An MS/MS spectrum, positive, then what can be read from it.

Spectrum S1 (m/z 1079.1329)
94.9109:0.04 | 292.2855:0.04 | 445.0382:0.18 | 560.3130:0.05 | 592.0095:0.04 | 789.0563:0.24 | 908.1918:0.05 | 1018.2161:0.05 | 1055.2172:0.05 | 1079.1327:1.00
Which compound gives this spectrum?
Tentatively O=C1OCC(O)C(C2OC(=O)c3cc(O)c(O)c(O)c3-c3c(O)c(O)c(O)c4c3C(=O)OC2C4c2c(O)cc(O)c3c2OC(c2ccc(O)c(O)c2)C(O)C3)OC(=O)c2cc(O)c(O)c(O)c2-c2c1cc(O)c(O)c2O or a related isomer (C49H36O27, [M+Na]+). Another ion of the same compound would help confirm this. Retention 3.4 min.
Assigned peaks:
m/z 445.0382 C18H14NaO12+
m/z 1079.1327 C49H36NaO27+ (precursor)

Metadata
Organism or sample type: Neolitsea sericea
Instrument: Orbitrap Fusion
Setting: botanical garden, adult live plants
Material: leaf
Dataset: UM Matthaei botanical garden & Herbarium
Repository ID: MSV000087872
